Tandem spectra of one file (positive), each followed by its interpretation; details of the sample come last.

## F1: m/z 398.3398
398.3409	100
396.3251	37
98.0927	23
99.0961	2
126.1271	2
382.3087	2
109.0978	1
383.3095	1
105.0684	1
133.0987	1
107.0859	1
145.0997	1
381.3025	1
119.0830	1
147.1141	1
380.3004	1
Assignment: The ion is C27H44NO+. It comes off at 12.8 min.

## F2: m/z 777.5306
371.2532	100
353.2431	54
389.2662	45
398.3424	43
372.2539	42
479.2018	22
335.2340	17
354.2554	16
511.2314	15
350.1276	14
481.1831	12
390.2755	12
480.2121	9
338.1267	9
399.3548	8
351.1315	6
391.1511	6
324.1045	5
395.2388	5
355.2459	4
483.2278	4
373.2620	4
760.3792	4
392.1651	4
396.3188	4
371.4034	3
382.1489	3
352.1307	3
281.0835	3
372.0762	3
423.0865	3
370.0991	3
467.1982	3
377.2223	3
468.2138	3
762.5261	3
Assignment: Ion formula probably C48H73O8+. It comes off at 12.9 min.
Peak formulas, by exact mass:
511.2314 C29H35O8+
481.1831 C27H29O8+
479.2018 C28H31O7+
391.1511 C24H23O5+
389.2662 C24H37O4+
371.2532 C24H35O3+
353.2431 C24H33O2+
335.2340 C24H31O+

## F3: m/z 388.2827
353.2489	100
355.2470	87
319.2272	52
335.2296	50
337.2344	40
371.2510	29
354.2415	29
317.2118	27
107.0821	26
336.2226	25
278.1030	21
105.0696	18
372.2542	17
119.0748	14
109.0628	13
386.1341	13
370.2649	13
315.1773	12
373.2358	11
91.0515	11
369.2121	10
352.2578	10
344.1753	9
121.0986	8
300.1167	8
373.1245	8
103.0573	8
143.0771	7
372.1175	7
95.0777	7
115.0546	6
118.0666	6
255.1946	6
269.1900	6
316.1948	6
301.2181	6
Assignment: Ion formula probably C24H38NO3+. It comes off at 13.1 min.
Peak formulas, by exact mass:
372.2542 C23H34NO3+ (loss of CH4)
354.2415 C23H32NO2+ (loss of CH6O)
353.2489 C24H33O2+ (loss of H2O + NH3)
352.2578 C24H34NO+ (loss of 2 H2O)
319.2272 C20H31O3+ (loss of C4H7N)
317.2118 C20H29O3+ (loss of C4H9N)
301.2181 C20H29O2+ (loss of C4H9NO)
269.1900 C19H25O+
255.1946 C15H27O3+
115.0546 C9H7+
109.0628 C7H9O+
105.0696 C8H9+

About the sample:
Source: Streptomyces fradiae
MS platform: micrOTOF-Q II
Study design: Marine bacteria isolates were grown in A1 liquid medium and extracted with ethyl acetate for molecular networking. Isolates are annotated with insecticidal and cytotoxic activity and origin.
Material: bacterial culture extract
Medium: A1 liquid medium
Method: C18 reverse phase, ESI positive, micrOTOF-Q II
Insecticidal activity class: A
Extract: ethyl acetate
Dataset: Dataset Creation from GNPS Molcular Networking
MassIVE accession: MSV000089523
